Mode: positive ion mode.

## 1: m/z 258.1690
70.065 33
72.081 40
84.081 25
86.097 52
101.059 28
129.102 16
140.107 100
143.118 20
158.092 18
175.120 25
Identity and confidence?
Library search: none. Ranked ion formulas (unconfirmed): C13H24NO4+ 0.24. Small ions: 86.097 C5H12N+, 84.081 C5H10N+, 72.081 C4H10N+, 70.065 C4H8N+. Often a marker: 86.097 (leucine or isoleucine immonium), 84.081 (lysine or pipecolate immonium), 70.065 (proline immonium); isomers are possible. RT = 0.7 min

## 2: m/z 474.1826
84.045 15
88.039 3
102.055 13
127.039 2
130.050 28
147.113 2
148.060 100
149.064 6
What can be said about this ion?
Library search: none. No formula scored well. Small ions: 130.050 C5H8NO3+, 102.055 C4H8NO2+, 84.045 C4H6NO+. Often a marker: 84.045 (glutamate or glutamine fragment); isomers are possible. RT = 0.4 min

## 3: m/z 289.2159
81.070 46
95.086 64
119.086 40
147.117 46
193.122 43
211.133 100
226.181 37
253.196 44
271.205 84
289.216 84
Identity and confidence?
Ion formula C19H29O2+; adduct and structure open. Estimated probability 1.00. RT = 2.7 min.
Peaks: 289.216: C19H29O2+ precursor | 271.205: C19H27O+ | 253.196: C19H25+ | 193.122: C12H17O2+ | 147.117: C11H15+ | 119.086: C9H11+ | 95.086: C7H11+ | 81.070: C6H9+

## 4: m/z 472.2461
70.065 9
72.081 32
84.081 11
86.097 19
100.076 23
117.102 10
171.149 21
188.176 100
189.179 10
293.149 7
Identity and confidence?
Best ion formula, uncertain: C25H34N3O6+. The call may need more than this one scan. Estimated probability 0.60. RT = 2.1 min.
Possible structures for C25H33N3O6 [M+H]+ (probability): 0.10 O=C(C=Cc1ccc(O)c(O)c1)NCCCCNCCCNC(=O)CCc1ccc(O)c(O)c1 | 0.03 NCCCCN(CCCNC(=O)CCc1ccc(O)c(O)c1)C(=O)C=Cc1ccc(O)c(O)c1 (in silico) | 0.87 other
Peaks: 293.149: C15H21N2O4+ | 188.176: C9H22N3O+ | 171.149: C9H19N2O+ | 117.102: C5H13N2O+ | 100.076: C5H10NO+ | 86.097: C5H12N+ | 84.081: C5H10N+ | 72.081: C4H10N+ | 70.065: C4H8N+

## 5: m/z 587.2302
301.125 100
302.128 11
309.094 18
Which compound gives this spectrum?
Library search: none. Ranked ion formulas (unconfirmed): C22H39N2O16+ 0.12. RT = 0.9 min

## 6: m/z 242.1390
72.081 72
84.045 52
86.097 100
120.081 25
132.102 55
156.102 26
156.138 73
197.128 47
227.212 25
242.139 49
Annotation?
Best ion formula, uncertain: C12H20NO4+. Estimated probability 0.59. RT = 0.7 min.
Peaks: 242.139: C12H20NO4+ precursor | 156.138: C9H18NO+ | 156.102: C8H14NO2+ | 132.102: C6H14NO2+ | 120.081: C8H10N+ | 86.097: C5H12N+ | 84.045: C4H6NO+ | 72.081: C4H10N+

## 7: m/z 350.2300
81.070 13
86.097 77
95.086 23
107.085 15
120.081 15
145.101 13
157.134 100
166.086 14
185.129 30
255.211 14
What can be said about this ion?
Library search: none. No formula scored well. Small ions: 145.101 C11H13+, 120.081 C8H10N+, 107.085 C8H11+, 95.086 C7H11+, 86.097 C5H12N+, 81.070 C6H9+. Often a marker: 120.081 (phenylalanine immonium), 86.097 (leucine or isoleucine immonium); isomers are possible. RT = 2.4 min

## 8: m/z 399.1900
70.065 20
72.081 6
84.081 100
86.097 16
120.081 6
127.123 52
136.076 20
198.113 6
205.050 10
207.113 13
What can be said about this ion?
Likely formula C22H26N2O5 ([M+H]+, ion C22H27N2O5+). Estimated probability 0.76. RT = 2.3 min.
Possible structures for C22H26N2O5 [M+H]+ (probability): 0.16 CN1CCN(CCOc2cc(O)c3c(c2)OC(c2ccc(O)cc2)CC3=O)CC1 (in silico) | 0.84 other
Peaks: 207.113: C11H15N2O2+ | 205.050: C11H9O4+ | 198.113: C10H16NO3+ | 136.076: C8H10NO+ | 127.123: C7H15N2+ | 120.081: C8H10N+ | 86.097: C5H12N+ | 84.081: C5H10N+ | 72.081: C4H10N+ | 70.065: C4H8N+

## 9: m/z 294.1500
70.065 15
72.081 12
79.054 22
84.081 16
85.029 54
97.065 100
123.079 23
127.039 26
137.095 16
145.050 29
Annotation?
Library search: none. No formula scored well. Small ions: 85.029 C4H5O2+, 84.081 C5H10N+, 79.054 C6H7+, 72.081 C4H10N+, 70.065 C4H8N+. Often a marker: 84.081 (lysine or pipecolate immonium), 70.065 (proline immonium); isomers are possible. RT = 0.6 min

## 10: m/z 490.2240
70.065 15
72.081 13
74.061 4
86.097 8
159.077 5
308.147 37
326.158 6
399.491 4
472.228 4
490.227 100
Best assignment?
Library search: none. No formula scored well. Small ions: 86.097 C5H12N+, 74.061 C3H8NO+, 72.081 C4H10N+, 70.065 C4H8N+. Often a marker: 86.097 (leucine or isoleucine immonium), 70.065 (proline immonium); isomers are possible. RT = 1.5 min

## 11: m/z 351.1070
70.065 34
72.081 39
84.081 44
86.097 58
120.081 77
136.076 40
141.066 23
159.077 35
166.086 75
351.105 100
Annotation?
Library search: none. No formula scored well. Small ions: 141.066 C6H9N2O2+, 120.081 C8H10N+, 86.097 C5H12N+, 84.081 C5H10N+, 72.081 C4H10N+, 70.065 C4H8N+. Often a marker: 120.081 (phenylalanine immonium), 86.097 (leucine or isoleucine immonium), 84.081 (lysine or pipecolate immonium); isomers are possible. RT = 1.6 min

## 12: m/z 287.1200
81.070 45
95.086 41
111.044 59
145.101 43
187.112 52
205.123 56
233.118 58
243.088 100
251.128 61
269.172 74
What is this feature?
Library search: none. No formula scored well. Small ions: 145.101 C11H13+, 95.086 C7H11+, 81.070 C6H9+. RT = 2.2 min

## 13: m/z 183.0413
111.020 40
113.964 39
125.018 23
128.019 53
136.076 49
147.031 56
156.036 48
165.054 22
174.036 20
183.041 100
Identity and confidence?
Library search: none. No formula scored well. RT = 0.3 min

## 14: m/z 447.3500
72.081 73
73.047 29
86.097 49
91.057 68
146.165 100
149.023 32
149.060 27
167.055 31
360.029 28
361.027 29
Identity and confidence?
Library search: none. No formula scored well. Small ions: 146.165 C7H20N3+, 86.097 C5H12N+, 72.081 C4H10N+. Often a marker: 86.097 (leucine or isoleucine immonium); isomers are possible. RT = 1.4 min

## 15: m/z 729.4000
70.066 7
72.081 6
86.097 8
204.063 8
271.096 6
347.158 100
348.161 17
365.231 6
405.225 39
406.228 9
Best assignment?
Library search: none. No formula scored well. Small ions: 86.097 C5H12N+, 72.081 C4H10N+, 70.066 C4H8N+. RT = 2.5 min

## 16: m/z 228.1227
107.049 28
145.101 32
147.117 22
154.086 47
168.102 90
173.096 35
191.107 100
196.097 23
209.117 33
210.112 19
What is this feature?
Best ion formula, uncertain: C11H18NO4+. Estimated probability 0.61. RT = 2.7 min.
Peaks: 210.112: C11H16NO3+ | 196.097: C10H14NO3+ | 168.102: C9H14NO2+ | 154.086: C8H12NO2+ | 107.049: C7H7O+

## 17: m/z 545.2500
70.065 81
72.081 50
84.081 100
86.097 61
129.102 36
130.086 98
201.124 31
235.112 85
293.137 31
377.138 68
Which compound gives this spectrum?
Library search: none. No formula scored well. Small ions: 86.097 C5H12N+, 84.081 C5H10N+, 72.081 C4H10N+, 70.065 C4H8N+. Often a marker: 86.097 (leucine or isoleucine immonium), 84.081 (lysine or pipecolate immonium), 70.065 (proline immonium); isomers are possible. RT = 1.8 min

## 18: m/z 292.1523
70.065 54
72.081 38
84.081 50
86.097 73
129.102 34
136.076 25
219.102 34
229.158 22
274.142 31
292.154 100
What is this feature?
Best ion formula, uncertain: C16H22NO4+. A better scan would help confirm this. Estimated probability 0.69. RT = 1.8 min.
Peaks: 292.154: C16H22NO4+ precursor | 274.142: C16H20NO3+ | 219.102: C13H15O3+ | 136.076: C8H10NO+ | 86.097: C5H12N+ | 84.081: C5H10N+ | 72.081: C4H10N+ | 70.065: C4H8N+

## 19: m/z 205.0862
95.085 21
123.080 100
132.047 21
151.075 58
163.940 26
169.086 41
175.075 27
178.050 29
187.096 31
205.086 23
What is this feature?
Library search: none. No formula scored well. Precursor loses CH2O to 175.075. Small ions: 95.085 C7H11+. RT = 1.5 min

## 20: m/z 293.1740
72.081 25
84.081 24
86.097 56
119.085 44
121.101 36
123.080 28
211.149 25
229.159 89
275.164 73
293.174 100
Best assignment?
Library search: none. No formula scored well. Precursor loses H2O to 275.164, CH2O2 + H2O to 229.159. Small ions: 119.085 C9H11+, 86.097 C5H12N+, 84.081 C5H10N+, 72.081 C4H10N+. Often a marker: 86.097 (leucine or isoleucine immonium), 84.081 (lysine or pipecolate immonium); isomers are possible. RT = 1.9 min

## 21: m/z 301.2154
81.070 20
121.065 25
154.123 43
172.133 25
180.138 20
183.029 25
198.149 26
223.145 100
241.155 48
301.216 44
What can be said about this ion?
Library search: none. No formula scored well. Small ions: 81.070 C6H9+. RT = 2.4 min

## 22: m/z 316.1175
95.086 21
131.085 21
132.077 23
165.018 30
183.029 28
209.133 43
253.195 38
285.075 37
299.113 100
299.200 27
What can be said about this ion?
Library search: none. No formula scored well. Precursor loses CH5N to 285.075. Small ions: 131.085 C10H11+, 95.086 C7H11+. RT = 2.5 min

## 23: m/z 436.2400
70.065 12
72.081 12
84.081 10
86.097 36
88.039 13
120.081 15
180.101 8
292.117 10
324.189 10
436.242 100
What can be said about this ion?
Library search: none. No formula scored well. Small ions: 120.081 C8H10N+, 88.039 C3H6NO2+, 86.097 C5H12N+, 84.081 C5H10N+, 72.081 C4H10N+, 70.065 C4H8N+. Often a marker: 120.081 (phenylalanine immonium), 86.097 (leucine or isoleucine immonium), 84.081 (lysine or pipecolate immonium); isomers are possible. RT = 2.6 min

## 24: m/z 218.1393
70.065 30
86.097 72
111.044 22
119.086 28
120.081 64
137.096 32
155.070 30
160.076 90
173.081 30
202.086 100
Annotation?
Best ion formula, uncertain: C10H20NO4+. This ion alone may not settle the call. Estimated probability 0.66. RT = 2.1 min.
Peaks: 173.081: C8H13O4+ | 155.070: C8H11O3+ | 137.096: C9H13O+ | 119.086: C9H11+ | 111.044: C6H7O2+

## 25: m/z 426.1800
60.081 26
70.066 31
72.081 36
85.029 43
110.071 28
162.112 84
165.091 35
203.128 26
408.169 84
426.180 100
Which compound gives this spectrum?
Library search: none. Ranked ion formulas (unconfirmed): C26H24N3O3+ 0.84. Top candidate: [M+H]+ of C26H23N3O3. If C26H24N3O3+: main product ions: 408.169 C26H22N3O2+, 165.091 C10H13O2+, 110.071 C5H8N3+, 85.029 C4H5O2+, 72.081 C4H10N+, 70.066 C4H8N+, 60.081 C3H10N+. Precursor loses H2O to 408.169. RT = 1.6 min

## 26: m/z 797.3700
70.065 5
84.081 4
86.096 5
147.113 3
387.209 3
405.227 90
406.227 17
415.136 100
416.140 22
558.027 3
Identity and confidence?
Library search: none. No formula scored well. Small ions: 86.096 C5H12N+, 70.065 C4H8N+. RT = 2.1 min

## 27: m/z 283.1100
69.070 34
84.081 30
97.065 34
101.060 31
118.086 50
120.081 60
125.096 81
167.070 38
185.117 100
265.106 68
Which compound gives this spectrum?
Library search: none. No formula scored well. Small ions: 120.081 C8H10N+, 118.086 C5H12NO2+, 84.081 C5H10N+, 69.070 C5H9+. Often a marker: 120.081 (phenylalanine immonium), 84.081 (lysine or pipecolate immonium); isomers are possible. RT = 2.0 min

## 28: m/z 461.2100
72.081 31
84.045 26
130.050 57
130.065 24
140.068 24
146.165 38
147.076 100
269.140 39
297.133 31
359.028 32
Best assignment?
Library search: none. No formula scored well. Small ions: 147.076 C5H11N2O3+, 146.165 C7H20N3+, 130.065 C9H8N+, 130.050 C5H8NO3+, 84.045 C4H6NO+, 72.081 C4H10N+. Often a marker: 130.065 (indole methylene), 84.045 (glutamate or glutamine fragment); isomers are possible. RT = 1.0 min

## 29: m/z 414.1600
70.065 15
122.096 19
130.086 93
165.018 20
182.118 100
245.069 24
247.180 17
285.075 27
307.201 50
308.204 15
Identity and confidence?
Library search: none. No formula scored well. Small ions: 122.096 C8H12N+, 70.065 C4H8N+. Often a marker: 70.065 (proline immonium); isomers are possible. RT = 2.7 min

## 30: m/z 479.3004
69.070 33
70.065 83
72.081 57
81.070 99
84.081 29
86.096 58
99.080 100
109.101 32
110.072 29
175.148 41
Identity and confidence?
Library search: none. Ranked ion formulas (unconfirmed): C28H39N4O3+ 0.15. Small ions: 109.101 C8H13+, 86.096 C5H12N+, 84.081 C5H10N+, 81.070 C6H9+, 72.081 C4H10N+, 70.065 C4H8N+, 69.070 C5H9+. Often a marker: 86.096 (leucine or isoleucine immonium), 84.081 (lysine or pipecolate immonium), 70.065 (proline immonium); isomers are possible. RT = 2.1 min

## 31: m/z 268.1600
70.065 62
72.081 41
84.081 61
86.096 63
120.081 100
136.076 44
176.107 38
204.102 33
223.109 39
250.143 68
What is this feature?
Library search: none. No formula scored well. RT = 1.5 min

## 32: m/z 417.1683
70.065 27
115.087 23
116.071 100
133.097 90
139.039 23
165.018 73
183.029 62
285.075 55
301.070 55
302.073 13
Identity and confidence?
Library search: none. Ranked ion formulas (unconfirmed): C18H29N2O7S+ 0.10. Small ions: 116.071 C5H10NO2+, 115.087 C5H11N2O+, 70.065 C4H8N+. Often a marker: 70.065 (proline immonium); isomers are possible. RT = 2.1 min

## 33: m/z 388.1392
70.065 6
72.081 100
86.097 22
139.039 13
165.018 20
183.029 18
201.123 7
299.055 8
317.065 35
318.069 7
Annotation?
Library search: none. Ranked ion formulas (unconfirmed): C20H22NO7+ 0.63. If C20H22NO7+: assigned ions: 317.065 C16H13O7+, 299.055 C16H11O6+, 183.029 C8H7O5+, 165.018 C8H5O4+, 139.039 C7H7O3+, 86.097 C5H12N+, 72.081 C4H10N+, 70.065 C4H8N+. RT = 2.0 min

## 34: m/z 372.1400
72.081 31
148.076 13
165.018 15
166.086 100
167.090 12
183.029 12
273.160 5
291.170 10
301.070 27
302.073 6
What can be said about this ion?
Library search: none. Ranked ion formulas (unconfirmed): C15H22N3O8+ 0.18. Small ions: 72.081 C4H10N+. RT = 2.5 min

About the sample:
Organism: Rattus norvegicus
MS platform: Q Exactive
Material: feces
Data set: ONR RatStudy
